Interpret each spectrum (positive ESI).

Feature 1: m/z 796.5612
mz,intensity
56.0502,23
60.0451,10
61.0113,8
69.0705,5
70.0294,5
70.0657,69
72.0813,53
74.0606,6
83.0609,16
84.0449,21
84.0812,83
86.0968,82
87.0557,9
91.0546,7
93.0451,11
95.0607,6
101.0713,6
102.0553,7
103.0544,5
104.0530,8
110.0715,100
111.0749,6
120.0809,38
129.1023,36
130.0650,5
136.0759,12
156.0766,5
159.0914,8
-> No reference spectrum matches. No formula scored well. By mass alone: 159.0914 C10H11N2+, 130.0650 C9H8N+, 120.0809 C8H10N+, 103.0544 C8H7+, 102.0553 C4H8NO2+, 101.0713 C4H9N2O+, 95.0607 C5H7N2+, 93.0451 C5H5N2+, 91.0546 C7H7+, 87.0557 C3H7N2O+, 86.0968 C5H12N+, 84.0812 C5H10N+, 84.0449 C4H6NO+, 83.0609 C4H7N2+, 74.0606 C3H8NO+, 72.0813 C4H10N+, 70.0657 C4H8N+, 69.0705 C5H9+, 60.0451 C2H6NO+, 56.0502 C3H6N+. Commonly read as 120.0809 (phenylalanine immonium), 84.0812 (lysine or pipecolate immonium), 84.0449 (glutamate or glutamine fragment), though other structures fit. tR 2.6 min.

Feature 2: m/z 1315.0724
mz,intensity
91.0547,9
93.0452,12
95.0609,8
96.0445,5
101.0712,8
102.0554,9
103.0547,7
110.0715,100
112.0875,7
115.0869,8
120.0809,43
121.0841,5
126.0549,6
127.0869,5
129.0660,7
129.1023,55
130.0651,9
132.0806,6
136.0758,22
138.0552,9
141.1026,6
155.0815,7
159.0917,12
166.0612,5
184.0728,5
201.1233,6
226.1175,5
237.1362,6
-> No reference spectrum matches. No formula scored well. By mass alone: 159.0917 C10H11N2+, 132.0806 C9H10N+, 130.0651 C9H8N+, 129.0660 C5H9N2O2+, 120.0809 C8H10N+, 115.0869 C5H11N2O+, 103.0547 C8H7+, 102.0554 C4H8NO2+, 101.0712 C4H9N2O+, 95.0609 C5H7N2+, 93.0452 C5H5N2+, 91.0547 C7H7+. Commonly read as 120.0809 (phenylalanine immonium), though other structures fit. tR 2.6 min.

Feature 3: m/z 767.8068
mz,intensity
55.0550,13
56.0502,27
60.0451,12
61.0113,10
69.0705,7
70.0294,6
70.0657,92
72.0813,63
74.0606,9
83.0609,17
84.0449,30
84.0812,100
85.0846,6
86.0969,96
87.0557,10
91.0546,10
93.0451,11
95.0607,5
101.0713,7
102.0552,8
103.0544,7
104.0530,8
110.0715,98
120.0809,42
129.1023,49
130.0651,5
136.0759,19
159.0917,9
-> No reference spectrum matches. No formula scored well. By mass alone: 159.0917 C10H11N2+, 130.0651 C9H8N+, 120.0809 C8H10N+, 103.0544 C8H7+, 102.0552 C4H8NO2+, 101.0713 C4H9N2O+, 95.0607 C5H7N2+, 93.0451 C5H5N2+, 91.0546 C7H7+, 87.0557 C3H7N2O+, 86.0969 C5H12N+, 84.0812 C5H10N+, 84.0449 C4H6NO+, 83.0609 C4H7N2+, 74.0606 C3H8NO+, 72.0813 C4H10N+, 70.0657 C4H8N+, 70.0294 C3H4NO+, 69.0705 C5H9+, 60.0451 C2H6NO+, 56.0502 C3H6N+, 55.0550 C4H7+. Commonly read as 120.0809 (phenylalanine immonium), 84.0812 (lysine or pipecolate immonium), 84.0449 (glutamate or glutamine fragment), though other structures fit. tR 2.6 min.

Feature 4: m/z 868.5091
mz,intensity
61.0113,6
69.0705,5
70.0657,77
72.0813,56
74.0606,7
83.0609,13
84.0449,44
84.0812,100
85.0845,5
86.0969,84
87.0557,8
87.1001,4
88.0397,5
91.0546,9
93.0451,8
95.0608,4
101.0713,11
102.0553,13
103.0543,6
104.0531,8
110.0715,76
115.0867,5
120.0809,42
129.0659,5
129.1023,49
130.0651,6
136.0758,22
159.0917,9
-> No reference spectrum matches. No formula scored well. By mass alone: 159.0917 C10H11N2+, 130.0651 C9H8N+, 129.0659 C5H9N2O2+, 120.0809 C8H10N+, 103.0543 C8H7+, 102.0553 C4H8NO2+, 101.0713 C4H9N2O+, 93.0451 C5H5N2+, 91.0546 C7H7+, 88.0397 C3H6NO2+, 87.0557 C3H7N2O+, 86.0969 C5H12N+, 84.0812 C5H10N+, 84.0449 C4H6NO+, 83.0609 C4H7N2+, 74.0606 C3H8NO+, 72.0813 C4H10N+, 70.0657 C4H8N+, 69.0705 C5H9+. Commonly read as 120.0809 (phenylalanine immonium), 84.0812 (lysine or pipecolate immonium), 84.0449 (glutamate or glutamine fragment), though other structures fit. tR 2.6 min.

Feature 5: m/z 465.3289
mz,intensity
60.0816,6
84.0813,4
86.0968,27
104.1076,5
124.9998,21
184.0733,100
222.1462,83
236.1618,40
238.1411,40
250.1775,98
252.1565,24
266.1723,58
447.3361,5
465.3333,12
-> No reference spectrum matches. No formula scored well. By mass alone: 86.0968 C5H12N+, 60.0816 C3H10N+. tR 2.7 min.

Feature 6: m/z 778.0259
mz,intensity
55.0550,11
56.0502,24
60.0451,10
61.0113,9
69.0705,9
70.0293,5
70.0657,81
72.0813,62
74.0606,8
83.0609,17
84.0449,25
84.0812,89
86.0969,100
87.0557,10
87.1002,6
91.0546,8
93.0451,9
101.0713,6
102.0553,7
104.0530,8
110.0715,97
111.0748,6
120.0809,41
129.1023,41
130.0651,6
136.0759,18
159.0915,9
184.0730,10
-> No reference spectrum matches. No formula scored well. By mass alone: 159.0915 C10H11N2+, 130.0651 C9H8N+, 120.0809 C8H10N+, 102.0553 C4H8NO2+, 101.0713 C4H9N2O+, 93.0451 C5H5N2+, 91.0546 C7H7+, 87.0557 C3H7N2O+, 86.0969 C5H12N+, 84.0812 C5H10N+, 84.0449 C4H6NO+, 83.0609 C4H7N2+, 74.0606 C3H8NO+, 72.0813 C4H10N+, 70.0657 C4H8N+, 70.0293 C3H4NO+, 69.0705 C5H9+, 60.0451 C2H6NO+, 56.0502 C3H6N+, 55.0550 C4H7+. Commonly read as 120.0809 (phenylalanine immonium), 84.0812 (lysine or pipecolate immonium), 84.0449 (glutamate or glutamine fragment), though other structures fit. tR 2.7 min.

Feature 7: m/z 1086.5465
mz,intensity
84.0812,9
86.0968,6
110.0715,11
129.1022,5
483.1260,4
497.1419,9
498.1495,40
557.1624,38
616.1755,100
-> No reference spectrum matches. No formula scored well. By mass alone: 86.0968 C5H12N+, 84.0812 C5H10N+. tR 2.8 min.

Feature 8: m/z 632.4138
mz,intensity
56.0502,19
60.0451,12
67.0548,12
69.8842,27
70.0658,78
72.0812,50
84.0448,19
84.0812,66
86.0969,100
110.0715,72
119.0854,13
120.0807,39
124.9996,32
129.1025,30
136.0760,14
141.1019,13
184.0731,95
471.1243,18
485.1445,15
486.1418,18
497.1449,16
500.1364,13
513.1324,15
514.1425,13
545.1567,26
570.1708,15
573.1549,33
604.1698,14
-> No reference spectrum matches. No formula scored well. By mass alone: 120.0807 C8H10N+, 119.0854 C9H11+, 86.0969 C5H12N+, 84.0812 C5H10N+, 84.0448 C4H6NO+, 72.0812 C4H10N+, 70.0658 C4H8N+, 67.0548 C5H7+, 60.0451 C2H6NO+, 56.0502 C3H6N+. Commonly read as 120.0807 (phenylalanine immonium), 84.0812 (lysine or pipecolate immonium), 84.0448 (glutamate or glutamine fragment), though other structures fit. tR 2.8 min.

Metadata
Organism: Golden Syrian hamster
Instrument: Q Exactive Plus
Preparation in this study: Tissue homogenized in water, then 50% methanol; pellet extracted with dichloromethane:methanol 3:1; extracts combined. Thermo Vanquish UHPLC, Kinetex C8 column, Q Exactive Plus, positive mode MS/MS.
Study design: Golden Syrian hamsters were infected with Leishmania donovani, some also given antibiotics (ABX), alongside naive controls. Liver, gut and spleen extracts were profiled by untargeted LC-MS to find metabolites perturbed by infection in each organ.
Treatment: antibiotics
Health: uninfected
Method: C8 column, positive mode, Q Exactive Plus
Material: spleen
Data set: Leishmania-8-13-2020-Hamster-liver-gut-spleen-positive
